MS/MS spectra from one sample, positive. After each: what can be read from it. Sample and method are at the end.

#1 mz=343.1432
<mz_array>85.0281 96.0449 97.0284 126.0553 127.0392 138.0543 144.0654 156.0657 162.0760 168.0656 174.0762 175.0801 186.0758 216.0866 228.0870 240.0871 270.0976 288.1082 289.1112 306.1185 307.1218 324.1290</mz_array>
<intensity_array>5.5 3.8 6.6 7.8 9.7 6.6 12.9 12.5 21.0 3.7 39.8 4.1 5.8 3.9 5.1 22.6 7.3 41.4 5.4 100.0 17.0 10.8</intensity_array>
Low-mass fragments fit 174.0762 C7H12NO4+, 156.0657 C7H10NO3+, 144.0654 C6H10NO3+, 127.0392 C6H7O3+, 126.0553 C6H8NO2+, 97.0284 C5H5O2+, 85.0281 C4H5O2+. It comes off at 0.2 min.

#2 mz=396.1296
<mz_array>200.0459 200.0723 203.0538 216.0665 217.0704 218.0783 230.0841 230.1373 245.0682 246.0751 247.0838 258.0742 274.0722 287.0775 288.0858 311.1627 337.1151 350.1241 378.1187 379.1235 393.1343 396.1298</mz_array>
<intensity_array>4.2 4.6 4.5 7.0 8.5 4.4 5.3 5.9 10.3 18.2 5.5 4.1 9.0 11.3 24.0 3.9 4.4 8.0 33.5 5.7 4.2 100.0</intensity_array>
Neutral losses: H2O to 378.1187, CH2O2 to 350.1241, C6H12O6 to 216.0665. It comes off at 0.4 min.

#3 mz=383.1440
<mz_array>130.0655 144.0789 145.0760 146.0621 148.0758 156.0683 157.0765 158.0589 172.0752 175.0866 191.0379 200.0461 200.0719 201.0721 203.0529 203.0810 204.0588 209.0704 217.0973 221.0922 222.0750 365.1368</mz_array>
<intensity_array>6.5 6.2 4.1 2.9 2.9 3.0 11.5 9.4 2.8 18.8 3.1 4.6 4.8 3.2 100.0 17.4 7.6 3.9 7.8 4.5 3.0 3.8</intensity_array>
Neutral losses: C6H12O6 to 203.0810. Low-mass fragments fit 157.0765 C10H9N2+, 130.0655 C9H8N+. It comes off at 0.5 min.

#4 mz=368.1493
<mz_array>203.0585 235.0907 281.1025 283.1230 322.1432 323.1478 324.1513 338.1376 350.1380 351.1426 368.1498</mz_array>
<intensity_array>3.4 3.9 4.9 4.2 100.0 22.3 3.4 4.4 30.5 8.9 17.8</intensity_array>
Best ion formula, uncertain: C21H22NO5+. It comes off at 3.5 min.
Annotated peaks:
- m/z 322.1432 C20H20NO3+
- m/z 338.1376 C20H20NO4+
- m/z 350.1380 C21H20NO4+
- m/z 368.1498 C21H22NO5+ (precursor)

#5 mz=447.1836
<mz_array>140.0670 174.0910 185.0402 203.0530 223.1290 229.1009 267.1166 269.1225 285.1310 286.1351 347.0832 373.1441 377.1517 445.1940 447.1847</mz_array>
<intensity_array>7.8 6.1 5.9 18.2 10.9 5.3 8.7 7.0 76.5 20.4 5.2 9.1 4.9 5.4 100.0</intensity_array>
C18H32NaO11+; most likely C18H32O11 as [M+Na]+. No structure assigned. It comes off at 3.6 min.
Annotated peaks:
- m/z 203.0530 C6H12NaO6+
- m/z 229.1009 C18H13+
- m/z 269.1225 C10H21O8+
- m/z 285.1310 C12H22NaO6+
- m/z 447.1847 C18H32NaO11+ (precursor)

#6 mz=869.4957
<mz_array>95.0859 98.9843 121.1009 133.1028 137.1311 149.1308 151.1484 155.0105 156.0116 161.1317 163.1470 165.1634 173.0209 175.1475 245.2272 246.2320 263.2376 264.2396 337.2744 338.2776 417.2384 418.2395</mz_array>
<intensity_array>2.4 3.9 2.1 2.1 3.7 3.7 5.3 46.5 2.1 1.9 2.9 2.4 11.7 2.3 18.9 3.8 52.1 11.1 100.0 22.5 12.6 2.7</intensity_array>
Probably LPA 18:2, C21H39O7P, as [2M+H]+. This ion alone may not settle the call. It comes off at 7.2 min.
Annotated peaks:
- m/z 151.1484 C11H19+
- m/z 155.0105 C3H8O5P+
- m/z 173.0209 C3H10O6P+
- m/z 245.2272 C18H29+
- m/z 263.2376 C18H31O+
- m/z 337.2744 C21H37O3+
- m/z 417.2384 C21H38O6P+

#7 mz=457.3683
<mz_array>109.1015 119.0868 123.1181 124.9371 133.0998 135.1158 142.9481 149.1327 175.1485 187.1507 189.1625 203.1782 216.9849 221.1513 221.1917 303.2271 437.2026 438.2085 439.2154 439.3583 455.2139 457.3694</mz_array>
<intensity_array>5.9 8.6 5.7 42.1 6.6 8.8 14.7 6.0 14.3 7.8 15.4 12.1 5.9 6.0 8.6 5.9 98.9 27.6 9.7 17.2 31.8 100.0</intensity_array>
Composition C30H49O3+; not identified further. A better scan would help confirm this. Some main peaks are unassigned, so the spectrum may be mixed. It comes off at 7.5 min.

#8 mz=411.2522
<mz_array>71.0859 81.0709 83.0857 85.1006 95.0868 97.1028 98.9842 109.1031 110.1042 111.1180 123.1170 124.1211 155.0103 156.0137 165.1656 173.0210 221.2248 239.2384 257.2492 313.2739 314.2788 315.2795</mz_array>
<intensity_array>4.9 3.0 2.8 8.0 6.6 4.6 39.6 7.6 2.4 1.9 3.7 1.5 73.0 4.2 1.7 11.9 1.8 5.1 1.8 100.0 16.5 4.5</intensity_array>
Probably LPA 16:0, C19H39O7P, as [M+H]+. It comes off at 7.5 min.
Annotated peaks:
- m/z 71.0859 C5H11+
- m/z 85.1006 C6H13+
- m/z 98.9842 H4O4P+
- m/z 155.0103 C3H8O5P+
- m/z 173.0210 C3H10O6P+
- m/z 313.2739 C19H37O3+

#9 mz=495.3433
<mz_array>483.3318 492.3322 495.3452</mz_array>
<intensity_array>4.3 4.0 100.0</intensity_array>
Best ion formula, uncertain: C30H48NaO4+. A better scan would help confirm this. It comes off at 7.7 min.

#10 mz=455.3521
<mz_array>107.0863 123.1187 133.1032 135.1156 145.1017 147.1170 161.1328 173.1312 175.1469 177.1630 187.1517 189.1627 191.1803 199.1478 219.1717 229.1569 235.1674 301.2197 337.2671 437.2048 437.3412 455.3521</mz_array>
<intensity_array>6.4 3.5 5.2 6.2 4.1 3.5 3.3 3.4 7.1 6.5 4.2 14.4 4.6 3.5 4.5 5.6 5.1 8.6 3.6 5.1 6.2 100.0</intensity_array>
Best ion formula, uncertain: C30H47O3+. This ion alone may not settle the call. It comes off at 8.0 min.

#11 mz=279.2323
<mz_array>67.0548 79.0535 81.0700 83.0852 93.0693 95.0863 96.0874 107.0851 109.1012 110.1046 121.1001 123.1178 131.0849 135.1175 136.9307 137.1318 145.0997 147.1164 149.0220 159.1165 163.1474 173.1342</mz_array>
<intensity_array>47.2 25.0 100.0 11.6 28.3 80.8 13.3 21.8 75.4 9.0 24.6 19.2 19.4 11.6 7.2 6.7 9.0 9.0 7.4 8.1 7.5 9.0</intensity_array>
Probably FA 18:3, C18H30O2, as [M+H]+. It comes off at 8.2 min.
Annotated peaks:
- m/z 67.0548 C5H7+
- m/z 79.0535 C6H7+
- m/z 81.0700 C6H9+
- m/z 83.0852 C6H11+
- m/z 93.0693 C7H9+
- m/z 95.0863 C7H11+
- m/z 107.0851 C8H11+
- m/z 109.1012 C8H13+
- m/z 131.0849 C10H11+
- m/z 135.1175 C10H15+
- m/z 137.1318 C10H17+
- m/z 147.1164 C11H15+
- m/z 163.1474 C12H19+

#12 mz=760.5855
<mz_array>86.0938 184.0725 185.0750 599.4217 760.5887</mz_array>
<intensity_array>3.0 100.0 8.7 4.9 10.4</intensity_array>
Probably PC 34:1, C42H82NO8P, as [M+H]+. It comes off at 8.9 min.
Annotated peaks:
- m/z 184.0725 C5H15NO4P+
- m/z 760.5887 C42H83NO8P+ (precursor)

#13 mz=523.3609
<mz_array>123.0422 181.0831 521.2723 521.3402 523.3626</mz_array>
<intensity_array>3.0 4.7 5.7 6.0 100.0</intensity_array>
Best ion formula, uncertain: C28H52NaO7+. A better scan would help confirm this. It comes off at 9.1 min.

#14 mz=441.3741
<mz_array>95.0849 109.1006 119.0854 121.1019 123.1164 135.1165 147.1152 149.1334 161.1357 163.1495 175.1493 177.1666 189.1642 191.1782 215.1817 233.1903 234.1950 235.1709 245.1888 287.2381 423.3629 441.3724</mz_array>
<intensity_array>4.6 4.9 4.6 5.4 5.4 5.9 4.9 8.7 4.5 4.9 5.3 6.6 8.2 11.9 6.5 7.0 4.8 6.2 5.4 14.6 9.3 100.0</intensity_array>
Composition C30H49O2+; not identified further. It comes off at 9.4 min.

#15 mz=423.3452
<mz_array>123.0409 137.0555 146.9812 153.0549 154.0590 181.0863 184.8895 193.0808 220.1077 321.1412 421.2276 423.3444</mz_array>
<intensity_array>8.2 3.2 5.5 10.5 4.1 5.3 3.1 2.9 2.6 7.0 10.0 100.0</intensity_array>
Best ion formula, uncertain: C24H48NaO4+. It comes off at 10.4 min.

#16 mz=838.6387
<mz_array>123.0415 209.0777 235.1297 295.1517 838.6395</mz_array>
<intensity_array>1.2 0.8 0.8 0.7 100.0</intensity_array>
A weak lead: HexCer 40:1;O4, C46H89NO10, [M+Na]+. This ion alone may not settle the call. It comes off at 11.2 min.
Annotated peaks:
- m/z 123.0415 C5H8NaO2+
- m/z 209.0777 C9H14NaO4+
- m/z 235.1297 C12H20NaO3+
- m/z 295.1517 C14H24NaO5+
- m/z 838.6395 C46H89NNaO10+ (precursor)

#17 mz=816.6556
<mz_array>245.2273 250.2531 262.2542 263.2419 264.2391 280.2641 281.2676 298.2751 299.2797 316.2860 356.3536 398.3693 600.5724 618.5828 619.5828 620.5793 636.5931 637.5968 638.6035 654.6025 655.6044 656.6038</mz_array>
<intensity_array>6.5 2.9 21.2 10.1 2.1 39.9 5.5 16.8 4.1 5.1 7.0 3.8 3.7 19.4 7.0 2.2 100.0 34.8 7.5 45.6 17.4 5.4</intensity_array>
A weak lead: HexCer 40:1;O4, C46H89NO10, [M+H]+. It comes off at 11.2 min.
Annotated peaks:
- m/z 245.2273 C18H29+
- m/z 280.2641 C18H34NO+
- m/z 298.2751 C18H36NO2+
- m/z 316.2860 C18H38NO3+
- m/z 356.3536 C22H46NO2+
- m/z 618.5828 C40H76NO3+
- m/z 619.5828 C44H75O+
- m/z 636.5931 C40H78NO4+
- m/z 654.6025 C40H80NO5+

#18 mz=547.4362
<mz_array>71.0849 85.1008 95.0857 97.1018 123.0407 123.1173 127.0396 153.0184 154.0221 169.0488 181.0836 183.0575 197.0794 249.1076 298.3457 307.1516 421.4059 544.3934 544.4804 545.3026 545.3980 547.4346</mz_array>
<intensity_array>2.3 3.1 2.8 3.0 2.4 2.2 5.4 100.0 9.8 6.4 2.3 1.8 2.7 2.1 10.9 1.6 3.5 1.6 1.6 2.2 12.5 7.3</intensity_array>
C34H59O5+; most likely C34H58O5 as [M+H]+. No structure assigned. It comes off at 11.6 min.
Annotated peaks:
- m/z 127.0396 C6H7O3+
- m/z 153.0184 C7H5O4+
- m/z 169.0488 C8H9O4+
- m/z 547.4346 C34H59O5+ (precursor)
Possible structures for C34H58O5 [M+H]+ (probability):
- 2,5,7-trihydroxy-2-pentacosyl-3H-chromen-4-one, CCCCCCCCCCCCCCCCCCCCCCCCCC1(O)CC(=O)c2c(O)cc(O)cc2O1: 49%
- other: 51%

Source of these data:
Source given for the study: food metagenome
Acquired on: maXis
Preparation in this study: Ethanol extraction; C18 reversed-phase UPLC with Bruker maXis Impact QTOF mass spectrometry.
This injection: material: food; extract: ethanol; method: C18 RP-UPLC, Bruker maXis Impact QTOF
Study: ONR - Human Diet - QTOF
